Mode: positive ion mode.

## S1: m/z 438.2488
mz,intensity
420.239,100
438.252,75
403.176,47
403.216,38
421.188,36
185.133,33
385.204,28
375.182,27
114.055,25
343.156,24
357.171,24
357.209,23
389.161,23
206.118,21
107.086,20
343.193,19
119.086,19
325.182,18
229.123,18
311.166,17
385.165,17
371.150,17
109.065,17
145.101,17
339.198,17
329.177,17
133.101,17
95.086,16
Neutral losses: H2O to 420.239. Low-mass fragments fit 145.101 C11H13+, 133.101 C10H13+, 119.086 C9H11+, 114.055 C5H8NO2+, 109.065 C7H9O+, 107.086 C8H11+, 95.086 C7H11+. Eluted at 7.7 min.

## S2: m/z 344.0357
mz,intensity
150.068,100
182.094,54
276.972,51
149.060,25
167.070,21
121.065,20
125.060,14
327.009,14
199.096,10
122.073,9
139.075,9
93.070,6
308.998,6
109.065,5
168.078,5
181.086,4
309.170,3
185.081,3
Neutral losses: NH3 to 327.009. Low-mass fragments fit 125.060 C7H9O2+, 121.065 C8H9O+, 93.070 C7H9+. Formula candidates: C14H15ClNO5S+ (95% of fragment height). Eluted at 7.7 min.

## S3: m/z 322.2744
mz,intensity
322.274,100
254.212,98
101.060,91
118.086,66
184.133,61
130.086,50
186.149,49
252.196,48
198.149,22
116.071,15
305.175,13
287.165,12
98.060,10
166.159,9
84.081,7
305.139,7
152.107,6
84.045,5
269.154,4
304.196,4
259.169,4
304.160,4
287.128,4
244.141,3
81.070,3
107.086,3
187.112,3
Likely formula C20H35NO2 ([M+H]+, ion C20H36NO2+). Confidence 0.89. Eluted at 7.8 min.
Peak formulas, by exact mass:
  84.045 C4H6NO+
  84.081 C5H10N+
  98.060 C5H8NO+
  101.060 C5H9O2+
  116.071 C5H10NO2+
  118.086 C5H12NO2+
  130.086 C6H12NO2+ (loss of C14H24)
  152.107 C9H14NO+ (loss of C11H22O)
  166.159 C11H20N+ (loss of C9H16O2)
  184.133 C10H18NO2+ (loss of C10H18)
  186.149 C10H20NO2+ (loss of C10H16)
  198.149 C11H20NO2+ (loss of C9H16)
  252.196 C15H26NO2+ (loss of C5H10)
  254.212 C15H28NO2+ (loss of C5H8)
  322.274 C20H36NO2+ precursor

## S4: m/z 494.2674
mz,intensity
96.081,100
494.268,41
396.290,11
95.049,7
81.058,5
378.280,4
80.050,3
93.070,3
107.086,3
Neutral losses: H3PO4 to 396.290. Formula candidates: C26H41NO6P+ (96% of fragment height). Top candidate: [M+H]+ of C26H40NO6P. If C26H41NO6P+: fragments: 396.290 C26H38NO2+, 96.081 C6H10N+, 95.049 C6H7O+. Eluted at 7.8 min.

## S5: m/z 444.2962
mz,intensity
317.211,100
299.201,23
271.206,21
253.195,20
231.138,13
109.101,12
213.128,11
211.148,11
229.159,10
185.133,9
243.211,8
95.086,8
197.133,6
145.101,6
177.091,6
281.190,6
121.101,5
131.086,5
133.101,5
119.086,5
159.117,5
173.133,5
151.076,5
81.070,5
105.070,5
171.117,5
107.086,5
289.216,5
Likely formula C23H38O7 ([M+NH4]+, ion C23H42NO7+). Confidence 0.88. Eluted at 7.9 min.
Peak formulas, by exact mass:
  81.070 C6H9+
  95.086 C7H11+
  105.070 C8H9+
  107.086 C8H11+
  109.101 C8H13+
  119.086 C9H11+
  121.101 C9H13+
  131.086 C10H11+
  133.101 C10H13+
  145.101 C11H13+
  151.076 C9H11O2+
  159.117 C12H15+
  171.117 C13H15+
  173.133 C13H17+
  177.091 C11H13O2+
  185.133 C14H17+
  197.133 C15H17+
  211.148 C16H19+
  213.128 C15H17O+
  229.159 C16H21O+
  231.138 C15H19O2+
  243.211 C18H27+
  281.190 C20H25O+ (loss of C3H17NO6)
  299.201 C20H27O2+ (loss of C3H15NO5)
  317.211 C20H29O3+ (loss of C3H13NO4)

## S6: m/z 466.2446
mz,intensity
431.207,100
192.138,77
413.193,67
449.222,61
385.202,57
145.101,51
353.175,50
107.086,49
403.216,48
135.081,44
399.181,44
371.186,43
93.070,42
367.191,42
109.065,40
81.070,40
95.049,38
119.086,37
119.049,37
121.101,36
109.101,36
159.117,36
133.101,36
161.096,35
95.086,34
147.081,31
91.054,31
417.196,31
Best ion formula, uncertain: C24H36NO8+. Confidence 0.78. Eluted at 7.9 min.
Peak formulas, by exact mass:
  81.070 C6H9+
  91.054 C7H7+
  93.070 C7H9+
  95.049 C6H7O+
  95.086 C7H11+
  107.086 C8H11+
  109.065 C7H9O+
  109.101 C8H13+
  119.049 C8H7O+
  119.086 C9H11+
  121.101 C9H13+
  133.101 C10H13+
  135.081 C9H11O+
  145.101 C11H13+
  147.081 C10H11O+
  159.117 C12H15+
  161.096 C11H13O+
  192.138 C12H18NO+
  353.175 C22H25O4+ (loss of C2H11NO4)
  367.191 C23H27O4+ (loss of CH9NO4)
  371.186 C22H27O5+ (loss of C2H9NO3)
  385.202 C23H29O5+ (loss of CH7NO3)
  399.181 C23H27O6+ (loss of CH9NO2)
  431.207 C24H31O7+ (loss of H2O + NH3)

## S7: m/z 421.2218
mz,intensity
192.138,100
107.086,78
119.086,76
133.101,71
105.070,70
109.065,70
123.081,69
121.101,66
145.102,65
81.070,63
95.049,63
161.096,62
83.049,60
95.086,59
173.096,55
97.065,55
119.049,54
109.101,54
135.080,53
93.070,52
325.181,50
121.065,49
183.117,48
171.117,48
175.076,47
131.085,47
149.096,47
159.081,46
Composition C23H33O7+; not identified further. This scan alone may not settle the call. Confidence 0.92. Eluted at 7.9 min.
Peak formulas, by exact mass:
  81.070 C6H9+
  83.049 C5H7O+
  93.070 C7H9+
  95.049 C6H7O+
  95.086 C7H11+
  97.065 C6H9O+
  105.070 C8H9+
  107.086 C8H11+
  109.065 C7H9O+
  109.101 C8H13+
  119.049 C8H7O+
  119.086 C9H11+
  121.065 C8H9O+
  121.101 C9H13+
  123.081 C8H11O+
  131.085 C10H11+
  133.101 C10H13+
  135.080 C9H11O+
  145.102 C11H13+
  149.096 C10H13O+
  159.081 C11H11O+
  161.096 C11H13O+
  171.117 C13H15+
  173.096 C12H13O+
  175.076 C11H11O2+
  183.117 C14H15+
  325.181 C21H25O3+ (loss of C2H8O4)

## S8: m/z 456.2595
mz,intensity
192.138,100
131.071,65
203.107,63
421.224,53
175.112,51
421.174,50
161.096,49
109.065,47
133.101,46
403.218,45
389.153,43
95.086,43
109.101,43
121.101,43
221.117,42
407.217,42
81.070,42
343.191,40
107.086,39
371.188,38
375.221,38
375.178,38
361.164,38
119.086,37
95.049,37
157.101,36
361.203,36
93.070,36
Best ion formula, uncertain: C23H38NO8+. Confidence 0.81. Eluted at 8.0 min.
Peak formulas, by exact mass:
  81.070 C6H9+
  93.070 C7H9+
  95.049 C6H7O+
  95.086 C7H11+
  107.086 C8H11+
  109.065 C7H9O+
  109.101 C8H13+
  119.086 C9H11+
  121.101 C9H13+
  131.071 C6H11O3+
  133.101 C10H13+
  157.101 C12H13+
  161.096 C11H13O+
  175.112 C12H15O+
  192.138 C12H18NO+
  203.107 C13H15O2+
  221.117 C13H17O3+
  343.191 C21H27O4+ (loss of C2H11NO4)
  361.164 C20H25O6+ (loss of C3H13NO2)
  361.203 C21H29O5+ (loss of C2H9NO3)
  421.224 C23H33O7+ (loss of H2O + NH3)

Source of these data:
Source given for the study: environmental samples
Acquired on: Q Exactive
Study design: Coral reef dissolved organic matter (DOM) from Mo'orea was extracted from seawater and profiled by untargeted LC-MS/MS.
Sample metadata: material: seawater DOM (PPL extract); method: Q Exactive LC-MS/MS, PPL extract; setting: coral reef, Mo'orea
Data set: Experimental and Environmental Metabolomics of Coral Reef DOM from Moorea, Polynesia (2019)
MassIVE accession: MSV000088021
